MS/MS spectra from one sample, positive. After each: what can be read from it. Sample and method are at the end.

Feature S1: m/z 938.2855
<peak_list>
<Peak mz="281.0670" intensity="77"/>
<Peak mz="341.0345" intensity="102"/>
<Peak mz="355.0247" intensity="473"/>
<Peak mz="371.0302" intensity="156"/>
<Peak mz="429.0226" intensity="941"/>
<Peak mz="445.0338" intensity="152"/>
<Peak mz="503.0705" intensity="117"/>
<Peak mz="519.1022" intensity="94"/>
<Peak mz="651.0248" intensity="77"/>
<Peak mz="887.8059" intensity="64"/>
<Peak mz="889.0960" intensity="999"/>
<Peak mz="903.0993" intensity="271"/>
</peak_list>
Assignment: Reads as siloxane background ion. This scan alone may not settle the call. RT = 20.3 min

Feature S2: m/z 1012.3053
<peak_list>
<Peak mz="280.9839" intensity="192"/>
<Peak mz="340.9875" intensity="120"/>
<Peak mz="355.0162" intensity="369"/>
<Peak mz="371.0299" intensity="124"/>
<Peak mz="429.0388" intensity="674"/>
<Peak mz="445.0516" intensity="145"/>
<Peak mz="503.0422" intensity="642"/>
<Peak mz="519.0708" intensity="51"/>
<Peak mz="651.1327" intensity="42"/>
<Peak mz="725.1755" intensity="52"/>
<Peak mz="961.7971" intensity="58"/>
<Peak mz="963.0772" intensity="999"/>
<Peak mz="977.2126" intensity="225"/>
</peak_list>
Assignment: Reads as siloxane background ion. This scan alone may not settle the call. RT = 21.5 min

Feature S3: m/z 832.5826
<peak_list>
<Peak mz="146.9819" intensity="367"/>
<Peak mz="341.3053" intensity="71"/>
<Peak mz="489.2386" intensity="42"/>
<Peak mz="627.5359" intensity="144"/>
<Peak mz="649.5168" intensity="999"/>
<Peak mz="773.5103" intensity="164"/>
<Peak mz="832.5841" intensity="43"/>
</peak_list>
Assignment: A weak lead: PC 38:4, C46H84NO8P, [M+Na]+. RT = 20.5 min.
Annotated peaks: m/z 146.9819 C2H5NaO4P+; m/z 341.3053 C21H41O3+; m/z 489.2386 C25H39NaO6P+; m/z 627.5359 C41H71O4+; m/z 773.5103 C43H75NaO8P+ (loss of C3H9N); m/z 832.5841 C46H84NNaO8P+ (precursor)

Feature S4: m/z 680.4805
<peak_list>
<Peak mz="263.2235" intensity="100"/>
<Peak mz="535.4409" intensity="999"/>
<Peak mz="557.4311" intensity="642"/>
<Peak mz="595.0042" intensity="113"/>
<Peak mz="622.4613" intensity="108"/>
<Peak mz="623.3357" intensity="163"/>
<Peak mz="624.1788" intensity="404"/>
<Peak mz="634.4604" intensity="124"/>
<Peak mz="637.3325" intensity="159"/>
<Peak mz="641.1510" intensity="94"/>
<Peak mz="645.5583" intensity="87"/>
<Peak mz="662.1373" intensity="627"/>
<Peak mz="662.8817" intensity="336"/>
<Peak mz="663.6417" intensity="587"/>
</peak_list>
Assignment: Tentative composition C42H67NO4P+. This ion alone may not settle the call. RT = 21.1 min

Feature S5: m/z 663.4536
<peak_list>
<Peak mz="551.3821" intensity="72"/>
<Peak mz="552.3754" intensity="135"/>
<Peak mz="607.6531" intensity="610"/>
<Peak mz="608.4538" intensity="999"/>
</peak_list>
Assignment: The ion is C42H64O4P+. This scan alone may not settle the call. Much of the strong signal is not assigned to this ion. RT = 21.0 min

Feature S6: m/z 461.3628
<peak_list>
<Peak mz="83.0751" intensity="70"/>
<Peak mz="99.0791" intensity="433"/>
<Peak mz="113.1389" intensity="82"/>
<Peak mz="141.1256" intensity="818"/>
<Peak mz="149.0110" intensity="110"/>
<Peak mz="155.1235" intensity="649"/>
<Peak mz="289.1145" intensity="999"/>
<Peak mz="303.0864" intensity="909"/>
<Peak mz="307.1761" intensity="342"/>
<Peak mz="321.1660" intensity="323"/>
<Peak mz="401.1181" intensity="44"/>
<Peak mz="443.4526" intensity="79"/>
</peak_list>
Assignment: The ion is C29H49O4+. This scan alone may not settle the call. Much of the strong signal is not assigned to this ion. RT = 19.9 min

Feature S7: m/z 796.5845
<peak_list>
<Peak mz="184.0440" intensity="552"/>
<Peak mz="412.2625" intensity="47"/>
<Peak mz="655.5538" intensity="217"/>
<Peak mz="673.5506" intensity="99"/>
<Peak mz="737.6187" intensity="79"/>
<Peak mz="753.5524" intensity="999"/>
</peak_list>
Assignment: Tentative composition C45H83NO8P+. This scan alone may not settle the call. RT = 19.7 min

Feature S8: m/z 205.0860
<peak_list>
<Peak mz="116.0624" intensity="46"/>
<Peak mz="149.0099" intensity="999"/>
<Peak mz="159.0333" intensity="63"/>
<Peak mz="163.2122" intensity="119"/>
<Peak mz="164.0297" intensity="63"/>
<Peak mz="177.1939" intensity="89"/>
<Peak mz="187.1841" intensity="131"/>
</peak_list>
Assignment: Tentative composition C12H13O3+. This scan alone may not settle the call. Much of the strong signal is not assigned to this ion. RT = 19.0 min

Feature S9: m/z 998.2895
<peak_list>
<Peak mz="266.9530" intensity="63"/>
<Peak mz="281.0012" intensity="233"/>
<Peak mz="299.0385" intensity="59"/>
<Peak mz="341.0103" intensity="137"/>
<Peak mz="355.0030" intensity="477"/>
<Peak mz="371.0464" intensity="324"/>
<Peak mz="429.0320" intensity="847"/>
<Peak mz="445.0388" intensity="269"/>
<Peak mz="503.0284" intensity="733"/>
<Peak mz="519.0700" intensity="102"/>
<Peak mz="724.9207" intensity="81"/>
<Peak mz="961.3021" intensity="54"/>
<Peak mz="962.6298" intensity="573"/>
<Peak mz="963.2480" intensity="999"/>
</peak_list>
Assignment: Reads as siloxane background ion. This scan alone may not settle the call. RT = 19.0 min

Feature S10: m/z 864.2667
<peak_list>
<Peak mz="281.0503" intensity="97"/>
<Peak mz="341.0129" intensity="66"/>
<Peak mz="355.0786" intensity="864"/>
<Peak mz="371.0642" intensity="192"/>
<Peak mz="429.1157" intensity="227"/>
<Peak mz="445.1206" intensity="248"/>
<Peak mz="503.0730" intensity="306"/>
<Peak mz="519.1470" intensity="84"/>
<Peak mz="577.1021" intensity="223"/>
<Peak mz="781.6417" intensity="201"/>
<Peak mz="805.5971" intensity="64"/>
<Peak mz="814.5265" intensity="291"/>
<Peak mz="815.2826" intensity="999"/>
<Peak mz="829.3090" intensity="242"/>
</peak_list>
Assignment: Reads as siloxane background ion. This scan alone may not settle the call. RT = 18.8 min

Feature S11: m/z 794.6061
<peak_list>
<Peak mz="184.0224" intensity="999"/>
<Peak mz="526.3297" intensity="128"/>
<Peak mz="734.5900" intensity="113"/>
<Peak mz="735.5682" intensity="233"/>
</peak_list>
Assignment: Tentative composition C46H85NO7P+. This scan alone may not settle the call. RT = 21.4 min

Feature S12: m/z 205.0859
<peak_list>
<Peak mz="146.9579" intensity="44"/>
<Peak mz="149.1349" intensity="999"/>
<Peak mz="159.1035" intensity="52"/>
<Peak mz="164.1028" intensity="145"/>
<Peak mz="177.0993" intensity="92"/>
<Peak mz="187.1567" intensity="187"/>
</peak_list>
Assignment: Tentative composition C12H13O3+. This scan alone may not settle the call. Much of the strong signal is not assigned to this ion. RT = 19.7 min

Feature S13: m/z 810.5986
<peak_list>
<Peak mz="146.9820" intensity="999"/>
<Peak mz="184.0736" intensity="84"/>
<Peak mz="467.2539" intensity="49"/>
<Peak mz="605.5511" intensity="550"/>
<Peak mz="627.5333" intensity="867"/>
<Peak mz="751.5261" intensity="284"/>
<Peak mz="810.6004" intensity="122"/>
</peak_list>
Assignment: The ion is C44H86NNaO8P+. This scan alone may not settle the call. RT = 21.8 min.
Annotated peaks: m/z 146.9820 C2H5NaO4P+; m/z 467.2539 C23H41NaO6P+; m/z 605.5511 C39H73O4+; m/z 627.5333 C39H72NaO4+; m/z 751.5261 C41H77NaO8P+ (loss of C3H9N); m/z 810.6004 C44H86NNaO8P+ (precursor)

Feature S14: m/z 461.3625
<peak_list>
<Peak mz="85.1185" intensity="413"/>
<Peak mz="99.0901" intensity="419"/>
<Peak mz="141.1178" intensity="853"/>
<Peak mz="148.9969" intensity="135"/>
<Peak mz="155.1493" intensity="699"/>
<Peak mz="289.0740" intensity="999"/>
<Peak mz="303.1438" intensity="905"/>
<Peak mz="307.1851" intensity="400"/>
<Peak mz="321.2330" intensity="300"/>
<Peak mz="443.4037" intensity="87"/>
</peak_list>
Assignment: The ion is C29H49O4+. This scan alone may not settle the call. Much of the strong signal is not assigned to this ion. RT = 19.3 min

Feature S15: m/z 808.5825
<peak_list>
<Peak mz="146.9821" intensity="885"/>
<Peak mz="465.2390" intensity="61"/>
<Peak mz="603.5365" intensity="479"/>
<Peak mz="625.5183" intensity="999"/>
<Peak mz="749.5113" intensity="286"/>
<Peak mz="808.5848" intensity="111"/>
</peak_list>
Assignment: Tentative composition C44H84NNaO8P+. Likely class: Glycerophospholipids. RT = 20.7 min.
Annotated peaks: m/z 146.9821 C2H5NaO4P+; m/z 465.2390 C23H39NaO6P+; m/z 603.5365 C39H71O4+; m/z 749.5113 C41H75NaO8P+ (loss of C3H9N); m/z 808.5848 C44H84NNaO8P+ (precursor)

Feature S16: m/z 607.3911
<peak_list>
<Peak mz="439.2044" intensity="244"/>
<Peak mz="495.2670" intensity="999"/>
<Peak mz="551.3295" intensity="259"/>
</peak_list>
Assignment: Likely formula C38H55O4P ([M+H]+, ion C38H56O4P+). Likely class: Organic phosphoric acids and derivatives. RT = 21.0 min.
Annotated peaks: m/z 439.2044 C26H32O4P+; m/z 495.2670 C30H40O4P+; m/z 551.3295 C34H48O4P+ (loss of C4H8)
Candidates for C38H55O4P [M+H]+, with the chance of each: CC(C)(C)c1ccc(OP(=O)(Oc2ccc(C(C)(C)C)cc2C(C)(C)C)Oc2ccc(C(C)(C)C)cc2C(C)(C)C)cc1 (in silico), p=0.16; (2-tert-butylphenyl) bis(2,4-ditert-butylphenyl) phosphate, CC(C)(C)c1ccc(OP(=O)(Oc2ccccc2C(C)(C)C)Oc2ccc(C(C)(C)C)cc2C(C)(C)C)c(C(C)(C)C)c1, p=0.04; not listed, p=0.80

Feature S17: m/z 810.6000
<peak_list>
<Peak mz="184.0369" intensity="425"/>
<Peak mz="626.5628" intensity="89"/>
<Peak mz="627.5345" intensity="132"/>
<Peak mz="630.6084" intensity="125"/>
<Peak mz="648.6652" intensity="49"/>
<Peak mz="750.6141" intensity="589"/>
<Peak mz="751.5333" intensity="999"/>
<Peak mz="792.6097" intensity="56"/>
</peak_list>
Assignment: The ion is C46H85NO8P+. This scan alone may not settle the call. RT = 20.8 min

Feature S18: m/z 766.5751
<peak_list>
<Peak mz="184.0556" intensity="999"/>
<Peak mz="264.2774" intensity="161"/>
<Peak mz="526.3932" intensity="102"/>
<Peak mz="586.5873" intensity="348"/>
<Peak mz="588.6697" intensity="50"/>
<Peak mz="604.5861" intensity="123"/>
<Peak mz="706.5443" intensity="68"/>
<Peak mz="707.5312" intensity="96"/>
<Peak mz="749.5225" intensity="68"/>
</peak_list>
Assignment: Tentative composition C44H81NO7P+. This scan alone may not settle the call. Much of the strong signal is not assigned to this ion. RT = 19.7 min

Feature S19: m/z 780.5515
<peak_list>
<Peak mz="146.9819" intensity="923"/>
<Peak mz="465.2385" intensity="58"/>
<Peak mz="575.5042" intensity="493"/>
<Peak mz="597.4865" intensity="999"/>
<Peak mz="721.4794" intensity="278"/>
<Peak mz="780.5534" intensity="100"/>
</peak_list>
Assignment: Likely formula C42H80NO8P ([M+Na]+, ion C42H80NNaO8P+). Likely class: Glycerophospholipids. RT = 18.8 min.
Annotated peaks: m/z 146.9819 C2H5NaO4P+; m/z 465.2385 C23H39NaO6P+; m/z 575.5042 C37H67O4+; m/z 721.4794 C39H71NaO8P+ (loss of C3H9N); m/z 780.5534 C42H80NNaO8P+ (precursor)

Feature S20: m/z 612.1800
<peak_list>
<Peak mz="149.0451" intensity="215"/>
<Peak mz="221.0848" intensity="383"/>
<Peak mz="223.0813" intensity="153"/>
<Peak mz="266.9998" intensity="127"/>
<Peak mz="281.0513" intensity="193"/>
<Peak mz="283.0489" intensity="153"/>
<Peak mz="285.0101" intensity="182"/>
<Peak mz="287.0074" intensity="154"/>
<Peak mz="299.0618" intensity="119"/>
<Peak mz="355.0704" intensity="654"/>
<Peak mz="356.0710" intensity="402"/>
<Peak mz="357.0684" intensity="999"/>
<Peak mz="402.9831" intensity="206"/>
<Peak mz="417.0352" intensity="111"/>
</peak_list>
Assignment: By mass alone: 149.0451 C5H9O5+. RT = 20.3 min

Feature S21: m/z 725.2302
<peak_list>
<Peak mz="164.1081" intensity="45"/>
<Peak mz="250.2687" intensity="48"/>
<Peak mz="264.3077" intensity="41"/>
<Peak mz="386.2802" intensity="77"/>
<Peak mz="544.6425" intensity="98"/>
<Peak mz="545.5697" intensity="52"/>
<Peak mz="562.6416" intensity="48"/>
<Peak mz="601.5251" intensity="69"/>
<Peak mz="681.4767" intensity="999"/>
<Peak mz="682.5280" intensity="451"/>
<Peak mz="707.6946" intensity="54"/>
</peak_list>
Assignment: Tentative composition C33H41O18+. This scan alone may not settle the call. Much of the strong signal is not assigned to this ion. RT = 21.6 min

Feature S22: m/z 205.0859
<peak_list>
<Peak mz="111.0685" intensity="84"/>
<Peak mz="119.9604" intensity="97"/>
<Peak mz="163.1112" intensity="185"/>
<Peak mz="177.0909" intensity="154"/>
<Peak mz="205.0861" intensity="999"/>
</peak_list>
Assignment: Tentative composition C12H13O3+. This scan alone may not settle the call. RT = 20.0 min

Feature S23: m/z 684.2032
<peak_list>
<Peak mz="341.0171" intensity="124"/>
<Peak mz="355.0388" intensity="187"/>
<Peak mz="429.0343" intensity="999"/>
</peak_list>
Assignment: Reads as siloxane background ion. This scan alone may not settle the call. RT = 21.7 min

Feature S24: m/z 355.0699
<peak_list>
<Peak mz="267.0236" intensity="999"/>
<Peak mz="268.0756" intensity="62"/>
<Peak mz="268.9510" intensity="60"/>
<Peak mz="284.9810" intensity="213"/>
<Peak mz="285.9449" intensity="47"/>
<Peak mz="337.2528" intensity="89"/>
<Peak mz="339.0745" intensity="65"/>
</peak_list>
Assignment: Reads as siloxane background ion. This scan alone may not settle the call. RT = 20.4 min

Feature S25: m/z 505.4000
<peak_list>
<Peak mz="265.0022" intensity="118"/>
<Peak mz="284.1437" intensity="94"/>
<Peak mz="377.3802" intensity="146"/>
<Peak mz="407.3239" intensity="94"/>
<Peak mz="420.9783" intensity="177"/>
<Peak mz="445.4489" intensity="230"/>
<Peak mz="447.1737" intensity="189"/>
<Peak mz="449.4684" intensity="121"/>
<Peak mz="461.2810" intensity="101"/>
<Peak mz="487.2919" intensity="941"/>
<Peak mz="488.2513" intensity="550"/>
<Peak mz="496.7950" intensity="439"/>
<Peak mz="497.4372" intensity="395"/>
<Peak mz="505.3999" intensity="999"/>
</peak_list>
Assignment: Tentative composition C30H53N2O4+. This scan alone may not settle the call. Much of the strong signal is not assigned to this ion. RT = 19.4 min

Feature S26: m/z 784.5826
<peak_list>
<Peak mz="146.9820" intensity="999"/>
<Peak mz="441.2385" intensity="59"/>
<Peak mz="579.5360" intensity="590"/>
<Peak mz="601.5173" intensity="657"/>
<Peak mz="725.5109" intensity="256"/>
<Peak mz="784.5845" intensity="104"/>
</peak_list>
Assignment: Tentative composition C42H84NNaO8P+. Likely class: Glycerophospholipids. RT = 21.8 min.
Annotated peaks: m/z 146.9820 C2H5NaO4P+; m/z 441.2385 C21H39NaO6P+; m/z 579.5360 C37H71O4+; m/z 601.5173 C37H70NaO4+; m/z 725.5109 C39H75NaO8P+ (loss of C3H9N); m/z 784.5845 C42H84NNaO8P+ (precursor)

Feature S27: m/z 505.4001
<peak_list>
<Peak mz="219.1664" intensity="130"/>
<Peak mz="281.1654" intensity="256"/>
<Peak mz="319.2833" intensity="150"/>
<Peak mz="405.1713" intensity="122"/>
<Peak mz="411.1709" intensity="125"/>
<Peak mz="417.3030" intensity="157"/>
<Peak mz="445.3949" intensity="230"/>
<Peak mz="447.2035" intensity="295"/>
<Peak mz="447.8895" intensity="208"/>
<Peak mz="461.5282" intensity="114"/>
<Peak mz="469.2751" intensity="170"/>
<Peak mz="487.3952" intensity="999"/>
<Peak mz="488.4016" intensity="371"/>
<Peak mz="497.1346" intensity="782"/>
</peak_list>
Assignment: Tentative composition C30H53N2O4+. This scan alone may not settle the call. RT = 18.9 min

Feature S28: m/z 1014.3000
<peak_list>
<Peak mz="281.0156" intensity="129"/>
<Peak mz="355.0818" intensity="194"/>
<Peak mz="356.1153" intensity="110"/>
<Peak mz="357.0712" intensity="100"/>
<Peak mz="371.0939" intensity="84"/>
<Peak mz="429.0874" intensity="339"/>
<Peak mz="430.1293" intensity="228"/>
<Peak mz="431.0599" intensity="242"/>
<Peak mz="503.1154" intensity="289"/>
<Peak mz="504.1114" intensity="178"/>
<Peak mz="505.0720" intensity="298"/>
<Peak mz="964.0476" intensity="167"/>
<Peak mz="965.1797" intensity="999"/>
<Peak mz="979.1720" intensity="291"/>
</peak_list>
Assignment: Reads as siloxane background ion. This scan alone may not settle the call. RT = 21.5 min

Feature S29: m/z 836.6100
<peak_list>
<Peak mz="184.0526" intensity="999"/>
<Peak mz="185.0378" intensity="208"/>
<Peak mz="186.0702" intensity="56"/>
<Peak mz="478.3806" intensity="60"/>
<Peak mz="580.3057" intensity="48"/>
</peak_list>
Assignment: Tentative composition C44H86NO13+. This scan alone may not settle the call. RT = 20.1 min.
Annotated peaks: m/z 184.0526 C12H8O2+•

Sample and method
Organism: Homo sapiens
Acquired on: LTQ Velos ETD
Method: lipidomics LC-MS/MS positive mode
Material: cerebrospinal fluid
Clinical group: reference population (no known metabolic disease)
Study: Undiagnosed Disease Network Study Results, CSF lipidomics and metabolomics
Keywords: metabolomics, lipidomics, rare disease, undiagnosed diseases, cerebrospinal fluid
